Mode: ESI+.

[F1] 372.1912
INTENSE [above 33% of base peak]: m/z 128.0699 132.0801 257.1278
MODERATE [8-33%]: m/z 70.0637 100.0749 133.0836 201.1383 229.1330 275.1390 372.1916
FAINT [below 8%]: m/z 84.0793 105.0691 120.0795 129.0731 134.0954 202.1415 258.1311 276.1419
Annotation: Ion C20H26N3O4+, likely [M+H]+ of C20H25N3O4; structure open. Likely class: Carboxylic acids and derivatives. Retention time: 356 s.
Peak formulas, by exact mass: m/z 372.1916 C20H26N3O4+ precursor | m/z 275.1390 C15H19N2O3+ (C5H7NO lost) | m/z 257.1278 C15H17N2O2+ | m/z 229.1330 C14H17N2O+ | m/z 201.1383 C13H17N2+ | m/z 132.0801 C9H10N+ | m/z 128.0699 C6H10NO2+ | m/z 105.0691 C8H9+ | m/z 100.0749 C5H10NO+

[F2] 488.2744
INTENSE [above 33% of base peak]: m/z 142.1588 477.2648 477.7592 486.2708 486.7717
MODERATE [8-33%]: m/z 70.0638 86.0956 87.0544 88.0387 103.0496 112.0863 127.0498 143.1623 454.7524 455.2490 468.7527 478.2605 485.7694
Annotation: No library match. No confident formula. Fragments with one fitting formula: 142.1588 C9H20N+, 127.0498 C5H7N2O2+, 112.0863 C5H10N3+, 103.0496 C3H7N2O2+, 88.0387 C3H6NO2+, 87.0544 C3H7N2O+, 86.0956 C5H12N+. Possible markers: 86.0956 (leucine or isoleucine immonium). Retention time: 482 s.

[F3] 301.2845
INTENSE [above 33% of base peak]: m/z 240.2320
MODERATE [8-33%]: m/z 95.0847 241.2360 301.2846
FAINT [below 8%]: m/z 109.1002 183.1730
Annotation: Likely lauramidopropyl dimethylamine oxide, CCCCCCCCCCCC(=O)NCCC[N+](C)(C)[O-] or a close isomer (C17H36N2O2, [M+H]+). Likely class: Fatty Acyls. Retention time: 640 s.
Peak formulas, by exact mass: m/z 301.2846 C17H37N2O2+ precursor | m/z 240.2320 C15H30NO+ (C2H7NO lost) | m/z 183.1730 C12H23O+ | m/z 95.0847 C7H11+
Ranked candidates for C17H36N2O2 [M+H]+: lauramidopropyl dimethylamine oxide, CCCCCCCCCCCC(=O)NCCC[N+](C)(C)[O-], p=76% | not listed, p=24%

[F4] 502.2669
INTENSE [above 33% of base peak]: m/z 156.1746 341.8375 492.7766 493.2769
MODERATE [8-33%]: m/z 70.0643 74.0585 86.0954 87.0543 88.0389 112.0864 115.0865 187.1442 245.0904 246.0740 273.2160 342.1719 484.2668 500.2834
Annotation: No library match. No confident formula. Fragments with one fitting formula: 156.1746 C10H22N+, 115.0865 C5H11N2O+, 88.0389 C3H6NO2+, 87.0543 C3H7N2O+, 86.0954 C5H12N+, 70.0643 C4H8N+. Possible markers: 86.0954 (leucine or isoleucine immonium), 70.0643 (proline immonium). Retention time: 514 s.

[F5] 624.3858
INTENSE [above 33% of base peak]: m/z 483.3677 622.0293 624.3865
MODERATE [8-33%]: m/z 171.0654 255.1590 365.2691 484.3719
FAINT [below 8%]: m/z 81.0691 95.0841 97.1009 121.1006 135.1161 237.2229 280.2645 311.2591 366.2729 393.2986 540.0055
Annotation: Likely the lipid PE 25:1;O2 (C30H58NO10P, [M+H]+). Retention time: 815 s.
Peak formulas, by exact mass: m/z 624.3865 C30H59NO10P+ precursor | m/z 483.3677 C28H51O6+ | m/z 393.2986 C24H41O4+ | m/z 255.1590 C14H23O4+ | m/z 135.1161 C10H15+ | m/z 97.1009 C7H13+ | m/z 95.0841 C7H11+ | m/z 81.0691 C6H9+

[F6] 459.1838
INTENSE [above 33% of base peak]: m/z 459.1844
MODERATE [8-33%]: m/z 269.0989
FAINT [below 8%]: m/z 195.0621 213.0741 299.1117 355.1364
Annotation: [M+Na]+ of C19H32O11; a weak lead is CC(O)CC(=O)OC(C)CC(=O)OC(C)CC(=O)OC(C)CC(=O)OCC(O)CO or something close to it. Retention time: 426 s.
Peak formulas, by exact mass: m/z 459.1844 C19H32NaO11+ precursor | m/z 299.1117 C14H19O7+ | m/z 269.0989 C11H18NaO6+ | m/z 213.0741 C10H13O5+ | m/z 195.0621 C8H12NaO4+
Ranked candidates for C19H32O11 [M+Na]+: CC(O)CC(=O)OC(C)CC(=O)OC(C)CC(=O)OC(C)CC(=O)OCC(O)CO, p=39% | not listed, p=61%

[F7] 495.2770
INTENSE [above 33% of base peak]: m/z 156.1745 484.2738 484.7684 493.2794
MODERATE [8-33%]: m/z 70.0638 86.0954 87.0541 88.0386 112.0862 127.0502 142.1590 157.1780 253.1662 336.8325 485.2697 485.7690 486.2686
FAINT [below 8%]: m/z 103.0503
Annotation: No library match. No confident formula. Fragments with one fitting formula: 156.1745 C10H22N+, 142.1590 C9H20N+, 112.0862 C5H10N3+, 88.0386 C3H6NO2+, 87.0541 C3H7N2O+, 86.0954 C5H12N+. Retention time: 471 s.

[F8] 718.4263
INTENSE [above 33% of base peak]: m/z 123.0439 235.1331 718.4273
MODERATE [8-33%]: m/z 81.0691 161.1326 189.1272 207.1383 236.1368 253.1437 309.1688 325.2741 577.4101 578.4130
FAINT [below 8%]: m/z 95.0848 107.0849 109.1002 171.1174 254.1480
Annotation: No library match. No confident formula. Fragments with one fitting formula: 161.1326 C12H17+, 123.0439 C7H7O2+, 109.1002 C8H13+, 107.0849 C8H11+, 95.0848 C7H11+, 81.0691 C6H9+. Retention time: 841 s.

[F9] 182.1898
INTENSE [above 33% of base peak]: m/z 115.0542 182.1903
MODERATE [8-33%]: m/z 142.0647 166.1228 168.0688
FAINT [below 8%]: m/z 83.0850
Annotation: The ion is C12H24N+. Retention time: 338 s.

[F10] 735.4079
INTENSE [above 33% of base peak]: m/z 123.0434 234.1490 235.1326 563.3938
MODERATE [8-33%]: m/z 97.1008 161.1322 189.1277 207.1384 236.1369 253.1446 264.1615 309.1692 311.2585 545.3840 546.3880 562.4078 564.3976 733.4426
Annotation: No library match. No confident formula. Fragments with one fitting formula: 161.1322 C12H17+, 97.1008 C7H13+. Retention time: 796 s.

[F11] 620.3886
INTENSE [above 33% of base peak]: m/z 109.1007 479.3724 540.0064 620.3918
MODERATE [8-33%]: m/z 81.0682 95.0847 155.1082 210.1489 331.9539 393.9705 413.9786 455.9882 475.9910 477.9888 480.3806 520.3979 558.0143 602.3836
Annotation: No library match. No confident formula. Fragments with one fitting formula: 109.1007 C8H13+, 95.0847 C7H11+. Retention time: 862 s.

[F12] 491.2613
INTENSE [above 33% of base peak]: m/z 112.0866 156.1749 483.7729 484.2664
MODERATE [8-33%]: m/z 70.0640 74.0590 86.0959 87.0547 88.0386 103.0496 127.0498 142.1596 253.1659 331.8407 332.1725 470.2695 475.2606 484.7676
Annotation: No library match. No confident formula. Fragments with one fitting formula: 127.0498 C5H7N2O2+, 103.0496 C3H7N2O2+, 88.0386 C3H6NO2+, 87.0547 C3H7N2O+, 86.0959 C5H12N+, 74.0590 C3H8NO+, 70.0640 C4H8N+. Possible markers: 86.0959 (leucine or isoleucine immonium), 70.0640 (proline immonium). Retention time: 478 s.

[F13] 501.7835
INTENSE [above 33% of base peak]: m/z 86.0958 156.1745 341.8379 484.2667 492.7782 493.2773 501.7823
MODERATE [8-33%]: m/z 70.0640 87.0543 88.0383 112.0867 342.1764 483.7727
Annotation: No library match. No confident formula. Mass differences fit H2O to 483.7727. Fragments with one fitting formula: 156.1745 C10H22N+, 88.0383 C3H6NO2+, 87.0543 C3H7N2O+, 86.0958 C5H12N+, 70.0640 C4H8N+. Possible markers: 86.0958 (leucine or isoleucine immonium), 70.0640 (proline immonium). Retention time: 500 s.

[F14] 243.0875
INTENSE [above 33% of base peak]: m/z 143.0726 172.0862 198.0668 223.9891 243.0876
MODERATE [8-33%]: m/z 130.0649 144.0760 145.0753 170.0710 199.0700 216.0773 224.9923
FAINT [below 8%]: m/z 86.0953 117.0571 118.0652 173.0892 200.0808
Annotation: [M+H]+ of C12H10N4O2; best candidate, uncertain: lumichrome, Cc1cc2nc3[nH]c(=O)[nH]c(=O)c3nc2cc1C. Retention time: 372 s.

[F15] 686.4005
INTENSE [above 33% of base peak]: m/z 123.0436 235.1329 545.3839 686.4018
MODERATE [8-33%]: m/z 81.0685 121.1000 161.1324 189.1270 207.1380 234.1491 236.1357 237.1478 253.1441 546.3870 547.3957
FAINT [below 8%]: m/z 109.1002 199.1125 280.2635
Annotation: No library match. No confident formula. Fragments with one fitting formula: 161.1324 C12H17+, 123.0436 C7H7O2+, 109.1002 C8H13+. Retention time: 884 s.

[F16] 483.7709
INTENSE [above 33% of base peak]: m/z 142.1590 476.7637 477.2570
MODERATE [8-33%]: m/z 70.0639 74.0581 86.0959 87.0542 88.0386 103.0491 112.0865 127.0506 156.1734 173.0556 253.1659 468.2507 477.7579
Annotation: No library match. No confident formula. Fragments with one fitting formula: 156.1734 C10H22N+, 142.1590 C9H20N+, 103.0491 C3H7N2O2+, 88.0386 C3H6NO2+, 87.0542 C3H7N2O+, 86.0959 C5H12N+, 70.0639 C4H8N+. Possible markers: 86.0959 (leucine or isoleucine immonium), 70.0639 (proline immonium). Retention time: 492 s.

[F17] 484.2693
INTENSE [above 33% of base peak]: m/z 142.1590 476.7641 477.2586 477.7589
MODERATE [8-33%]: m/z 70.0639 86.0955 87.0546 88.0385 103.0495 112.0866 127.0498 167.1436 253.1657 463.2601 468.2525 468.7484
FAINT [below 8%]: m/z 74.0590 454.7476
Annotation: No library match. No confident formula. Fragments with one fitting formula: 142.1590 C9H20N+, 127.0498 C5H7N2O2+, 103.0495 C3H7N2O2+, 88.0385 C3H6NO2+, 87.0546 C3H7N2O+, 86.0955 C5H12N+, 74.0590 C3H8NO+, 70.0639 C4H8N+. Possible markers: 86.0955 (leucine or isoleucine immonium), 70.0639 (proline immonium). Retention time: 485 s.

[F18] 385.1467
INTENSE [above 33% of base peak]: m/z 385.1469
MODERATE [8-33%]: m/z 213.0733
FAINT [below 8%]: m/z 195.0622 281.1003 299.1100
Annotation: [M+Na]+ of C16H26O9, probably CC(O)CC(=O)OC(C)CC(=O)OC(C)CC(=O)OC(C)CC(=O)O. Retention time: 446 s.
Peak formulas, by exact mass: m/z 385.1469 C16H26NaO9+ precursor | m/z 281.1003 C14H17O6+ | m/z 213.0733 C8H14NaO5+ | m/z 195.0622 C8H12NaO4+
Ranked candidates for C16H26O9 [M+Na]+: CC(O)CC(=O)OC(C)CC(=O)OC(C)CC(=O)OC(C)CC(=O)O, p=78% | not listed, p=22%

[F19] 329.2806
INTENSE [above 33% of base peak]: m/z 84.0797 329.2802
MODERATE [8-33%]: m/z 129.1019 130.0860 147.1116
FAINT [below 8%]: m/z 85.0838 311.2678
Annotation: [M+H]+ of C18H36N2O3; a weak lead is Lauroyl Lysine, CCCCCCCCCCCC(=O)NCCCCC(N)C(=O)O or something close to it. Likely class: Carboxylic acids and derivatives. Retention time: 599 s.
Peak formulas, by exact mass: m/z 329.2802 C18H37N2O3+ precursor | m/z 311.2678 C18H35N2O2+ (H2O lost) | m/z 147.1116 C6H15N2O2+ | m/z 130.0860 C6H12NO2+ | m/z 129.1019 C6H13N2O+ | m/z 84.0797 C5H10N+
Ranked candidates for C18H36N2O3 [M+H]+: Lauroyl Lysine, CCCCCCCCCCCC(=O)NCCCCC(N)C(=O)O, p=63% | Lys-C12:0, CCCCCCCCCCCC(=O)NC(CCCCN)C(=O)O, p=10% | not listed, p=27%

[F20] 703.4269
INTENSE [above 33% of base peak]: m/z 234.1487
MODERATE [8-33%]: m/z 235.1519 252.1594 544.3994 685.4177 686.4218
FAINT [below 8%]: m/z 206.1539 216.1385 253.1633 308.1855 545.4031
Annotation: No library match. Candidate ion formulas, none certain: C40H60N2NaO7+, score 0.31. Retention time: 771 s.

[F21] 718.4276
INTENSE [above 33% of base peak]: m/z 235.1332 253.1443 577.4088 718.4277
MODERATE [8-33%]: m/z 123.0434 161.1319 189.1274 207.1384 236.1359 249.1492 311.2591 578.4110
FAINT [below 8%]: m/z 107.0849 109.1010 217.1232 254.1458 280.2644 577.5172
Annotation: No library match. No confident formula. Mass differences fit C2H8NO4P to 577.4088. Fragments with one fitting formula: 161.1319 C12H17+, 109.1010 C8H13+, 107.0849 C8H11+. Retention time: 880 s.

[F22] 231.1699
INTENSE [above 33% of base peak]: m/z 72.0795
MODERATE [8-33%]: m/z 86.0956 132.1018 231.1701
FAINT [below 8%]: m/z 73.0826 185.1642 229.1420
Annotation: Ion C11H23N2O3+, likely [M+H]+ of C11H22N2O3; structure open. This scan alone may not settle the call. Retention time: 313 s.
Peak formulas, by exact mass: m/z 231.1701 C11H23N2O3+ precursor | m/z 132.1018 C6H14NO2+ (C5H9NO lost) | m/z 86.0956 C5H12N+ | m/z 72.0795 C4H10N+

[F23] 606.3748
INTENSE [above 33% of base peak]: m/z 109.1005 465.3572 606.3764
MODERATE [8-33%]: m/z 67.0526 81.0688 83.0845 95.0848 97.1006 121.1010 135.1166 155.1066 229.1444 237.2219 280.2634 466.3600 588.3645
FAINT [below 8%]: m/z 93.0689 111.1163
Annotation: Tentative composition C30H57NO9P+. Retention time: 819 s.
Peak formulas, by exact mass: m/z 606.3764 C30H57NO9P+ precursor | m/z 588.3645 C30H55NO8P+ (H2O lost) | m/z 465.3572 C28H49O5+ | m/z 280.2634 C18H34NO+ | m/z 155.1066 C9H15O2+ | m/z 135.1166 C10H15+ | m/z 111.1163 C8H15+ | m/z 109.1005 C8H13+ | m/z 97.1006 C7H13+ | m/z 95.0848 C7H11+ | m/z 93.0689 C7H9+ | m/z 83.0845 C6H11+ | m/z 81.0688 C6H9+

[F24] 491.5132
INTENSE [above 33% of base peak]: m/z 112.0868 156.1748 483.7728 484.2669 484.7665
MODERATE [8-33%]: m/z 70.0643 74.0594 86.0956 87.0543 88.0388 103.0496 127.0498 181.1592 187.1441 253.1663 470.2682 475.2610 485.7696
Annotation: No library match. No confident formula. Fragments with one fitting formula: 156.1748 C10H22N+, 127.0498 C5H7N2O2+, 103.0496 C3H7N2O2+, 88.0388 C3H6NO2+, 87.0543 C3H7N2O+, 86.0956 C5H12N+, 74.0594 C3H8NO+, 70.0643 C4H8N+. Possible markers: 86.0956 (leucine or isoleucine immonium), 70.0643 (proline immonium). Retention time: 476 s.

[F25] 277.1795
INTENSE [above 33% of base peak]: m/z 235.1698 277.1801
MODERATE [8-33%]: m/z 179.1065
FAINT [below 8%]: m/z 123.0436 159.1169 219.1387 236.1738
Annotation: Tentative composition C17H25O3+. This spectrum alone may not be enough to confirm it. Retention time: 611 s.

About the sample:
Source: Pseudoalteromonas
MS platform: impact II
Preparation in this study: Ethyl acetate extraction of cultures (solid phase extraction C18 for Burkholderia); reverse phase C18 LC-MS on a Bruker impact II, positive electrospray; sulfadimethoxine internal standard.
Extract: dried (lyophilized) material
Material: bacterial culture from coral isolate
Tags: microbeMAAST, Burkholderia, Virbrio
